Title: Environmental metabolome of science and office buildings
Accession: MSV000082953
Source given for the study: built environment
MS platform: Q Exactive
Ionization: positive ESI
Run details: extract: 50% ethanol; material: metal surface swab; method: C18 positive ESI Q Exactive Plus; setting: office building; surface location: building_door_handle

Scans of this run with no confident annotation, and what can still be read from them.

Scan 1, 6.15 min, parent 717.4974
{"mz": [57.0701, 59.0493, 69.0698, 71.0855, 73.0647, 83.0853, 85.1010, 87.0439, 89.0595, 90.0628, 107.0700, 117.0908, 127.1479, 130.0861, 131.0701, 133.0857, 171.1741, 175.0965, 177.1119, 215.2002, 221.1373, 227.1270], "I": [16, 10, 3, 35, 9, 2, 16, 15, 100, 2, 3, 11, 3, 7, 4, 51, 2, 3, 15, 5, 2, 2], "ion": ["C4H9+", "C3H7O+", "", "C5H11+", "C4H9O+", "", "C6H13+", "C4H7O2+", "C4H9O2+", "", "", "C6H13O2+", "", "", "C6H11O3+", "C6H13O3+", "", "", "C8H17O4+", "C13H27O2+", "", ""]}
Annotation: Tentatively CCCCCCCCCOCCOCCOCCOCCOCCOCCOCCOCCOCCOCCOCCOCCOCCO (C35H72O14, [M+H]+). Confidence 0.51.
Structure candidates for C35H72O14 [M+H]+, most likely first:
CCCCCCCCCOCCOCCOCCOCCOCCOCCOCCOCCOCCOCCOCCOCCOCCO (51%)
not listed (49%)

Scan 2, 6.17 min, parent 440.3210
{"mz": [57.0701, 59.0493, 69.0699, 71.0855, 73.0647, 85.1010, 87.0439, 89.0595, 103.0388, 103.0752, 131.0701, 133.0857, 147.0649, 147.1013, 163.0961, 171.1742, 177.1119, 191.0911, 215.2002, 235.1172, 297.1538, 423.2934], "I": [25, 31, 6, 55, 5, 26, 22, 64, 100, 24, 10, 26, 11, 17, 7, 6, 9, 10, 13, 6, 11, 14], "ion": ["C4H9+ from *CCCC", "C3H7O+", "C5H9+", "C5H11+ from *CCCCC", "C4H9O+", "C6H13+ from *CCCCCC", "C4H7O2+", "C4H9O2+", "C4H7O3+ from *CCOCC(=O)O", "C5H11O2+", "C6H11O3+", "C6H13O3+", "C6H11O4+ from *CCOCCOCC(=O)O", "C7H15O3+", "C7H15O4+", "C11H23O+ from *CCOCCCCCCCCC", "C8H17O4+", "C8H15O5+ from *CCOCCOCCOCC(=O)O", "C13H27O2+ from *CCOCCOCCCCCCCCC", "C10H19O6+ from *CCOCCOCCOCCOCC(=O)O", "C12H25O8+ from *OCCOCCOCCOCCOCCOCC(=O)O", "C21H43O8+"]}
Annotation: [M+NH4]+ of C21H42O8, probably CCCCCCCCCOCCOCCOCCOCCOCCOCC(=O)O. Likely class: Carboxylic acids and derivatives. Confidence 0.75.
Structure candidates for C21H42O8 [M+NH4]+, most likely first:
CCCCCCCCCOCCOCCOCCOCCOCCOCC(=O)O (75%)
not listed (25%)

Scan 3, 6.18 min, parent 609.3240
{"mz": [55.0545, 67.0542, 81.0697, 83.0854, 89.0595, 93.0698, 95.0852, 97.1011, 107.0855, 109.1011, 125.0960, 153.0904, 189.1119, 195.0989, 211.0938, 227.1274, 249.1100, 399.2371, 421.2186, 422.2212, 437.2139, 609.3236], "I": [1, 3, 1, 2, 1, 1, 1, 5, 2, 4, 8, 1, 7, 8, 12, 10, 1, 2, 19, 2, 10, 100], "ion": ["C4H7+", "C5H7+", "C6H9+", "C6H11+", "C4H9O2+", "C7H9+", "C7H11+", "C7H13+", "C8H11+", "C8H13+", "C8H13O+", "C9H13O2+", "C9H17O4+", "C9H16NaO3+", "C9H16NaO4+", "C12H19O4+", "C12H18NaO4+", "C21H35O7+", "C21H34NaO7+", "", "C21H34NaO8+", "C30H50NaO11+ (precursor)"]}
Annotation: Ion formula probably C30H50NaO11+.

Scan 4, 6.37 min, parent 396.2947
{"mz": [57.0701, 59.0493, 69.0698, 71.0855, 73.0284, 81.0698, 87.0440, 89.0595, 95.0855, 101.0959, 103.0389, 103.0752, 107.0855, 109.1011, 133.0857, 142.9384, 191.1275, 239.1484, 351.2736, 355.1518, 356.1554, 379.3071], "I": [43, 54, 10, 69, 27, 12, 9, 100, 13, 9, 8, 22, 8, 9, 70, 24, 16, 13, 23, 99, 14, 12], "ion": ["C4H9+", "C3H7O+", "C5H9+", "C5H11+", "C3H5O2+", "C6H9+", "C4H7O2+", "C4H9O2+", "C7H11+", "C6H13O+", "C4H7O3+", "C5H11O2+", "C8H11+", "C8H13+", "C6H13O3+", "", "C9H19O4+", "C10H23O6+", "C18H39O6+", "", "", ""]}
Annotation: Ion C19H42NO7+, likely [M+NH4]+ of C19H38O7; structure open. A better scan would help confirm this. Confidence 0.85.
Structure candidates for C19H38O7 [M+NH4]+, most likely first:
2-[2-[2-[2-(2-nonoxyethoxy)ethoxy]ethoxy]ethoxy]acetic acid, CCCCCCCCCOCCOCCOCCOCCOCC(=O)O (in silico) (17%)
not listed (83%)

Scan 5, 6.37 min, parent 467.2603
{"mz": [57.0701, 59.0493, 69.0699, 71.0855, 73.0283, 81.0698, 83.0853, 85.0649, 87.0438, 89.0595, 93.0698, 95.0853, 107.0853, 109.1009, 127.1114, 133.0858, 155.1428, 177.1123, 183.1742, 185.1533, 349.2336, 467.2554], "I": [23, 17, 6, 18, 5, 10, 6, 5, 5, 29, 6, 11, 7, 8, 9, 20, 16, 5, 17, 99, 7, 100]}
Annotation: Candidate ion formulas, none certain: C21H43N2O5S2+ (100% of fragment height). Low-mass fragments fit 155.1428 C10H19O+, 133.0858 C6H13O3+, 127.1114 C8H15O+, 109.1009 C8H13+, 107.0853 C8H11+, 95.0853 C7H11+, 93.0698 C7H9+, 89.0595 C4H9O2+, 87.0438 C4H7O2+, 83.0853 C6H11+, 81.0698 C6H9+, 73.0283 C3H5O2+, 71.0855 C5H11+, 69.0699 C5H9+, 59.0493 C3H7O+, 57.0701 C4H9+. Often a marker: 133.0858 (polyethylene glycol unit), 89.0595 (polyethylene glycol unit); isomers are possible.

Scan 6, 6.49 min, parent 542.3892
{"mz": [57.0701, 59.0493, 71.0855, 81.0696, 87.0440, 89.0596, 95.0856, 97.1011, 103.0388, 113.1323, 117.0908, 125.0958, 131.0702, 133.0856, 147.0650, 171.1740, 177.1126, 191.0911, 229.2159, 235.1171, 297.1535, 355.1953], "I": [65, 33, 100, 4, 8, 19, 4, 5, 42, 6, 6, 4, 4, 13, 6, 17, 4, 6, 12, 4, 8, 4], "ion": ["C4H9+", "C3H7O+", "C5H11+", "", "C4H7O2+", "C4H9O2+", "C7H11+", "C7H13+", "C4H7O3+", "C8H17+", "C6H13O2+", "C8H13O+", "C6H11O3+", "C6H13O3+", "C6H11O4+", "C11H23O+", "C8H17O4+", "C8H15O5+", "C14H29O2+", "", "C12H25O8+", ""]}
Annotation: Ion C26H56NO10+, likely [M+NH4]+ of C26H52O10; structure open. Likely class: Carboxylic acids and derivatives. A better scan would help confirm this. Confidence 0.88.
Structure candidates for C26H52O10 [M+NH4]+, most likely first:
CCCCCCCCCCOCCOCCOCCOCCOCCOCCOCCOCC(=O)O (46%)
not listed (54%)

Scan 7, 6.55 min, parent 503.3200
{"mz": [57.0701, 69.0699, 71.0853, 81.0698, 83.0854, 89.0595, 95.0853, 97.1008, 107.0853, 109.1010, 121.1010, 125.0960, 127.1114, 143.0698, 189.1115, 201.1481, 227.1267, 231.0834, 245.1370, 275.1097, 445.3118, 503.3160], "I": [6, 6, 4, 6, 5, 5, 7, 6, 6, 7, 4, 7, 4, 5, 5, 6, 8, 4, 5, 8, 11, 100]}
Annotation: Low-mass fragments fit 143.0698 C7H11O3+, 127.1114 C8H15O+, 125.0960 C8H13O+, 121.1010 C9H13+, 109.1010 C8H13+, 107.0853 C8H11+, 97.1008 C7H13+, 95.0853 C7H11+, 89.0595 C4H9O2+, 83.0854 C6H11+, 81.0698 C6H9+, 71.0853 C5H11+, 69.0699 C5H9+, 57.0701 C4H9+. Often a marker: 89.0595 (polyethylene glycol unit); isomers are possible.

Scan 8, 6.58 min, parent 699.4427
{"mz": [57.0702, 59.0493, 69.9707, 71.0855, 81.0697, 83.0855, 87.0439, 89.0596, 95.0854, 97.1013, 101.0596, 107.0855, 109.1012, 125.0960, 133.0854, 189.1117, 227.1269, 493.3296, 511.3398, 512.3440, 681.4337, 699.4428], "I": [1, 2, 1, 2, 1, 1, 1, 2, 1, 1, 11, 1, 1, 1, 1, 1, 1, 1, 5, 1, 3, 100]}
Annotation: Candidate ion formulas, none certain: C34H68O12P+ (93% of fragment height); C39H64NaO9+ (93% of fragment height). The first would be C34H67O12P as [M+H]+. If C34H68O12P+: assigned ions: 681.4337 C34H66O11P+, 511.3398 C25H52O8P+, 493.3296 C25H50O7P+, 227.1269 C12H19O4+, 189.1117 C9H17O4+, 133.0854 C6H13O3+, 125.0960 C8H13O+, 109.1012 C8H13+, 107.0855 C8H11+, 101.0596 C5H9O2+, 97.1013 C7H13+, 95.0854 C7H11+, 89.0596 C4H9O2+, 87.0439 C4H7O2+, 83.0855 C6H11+, 81.0697 C6H9+, 71.0855 C5H11+, 59.0493 C3H7O+, 57.0702 C4H9+.
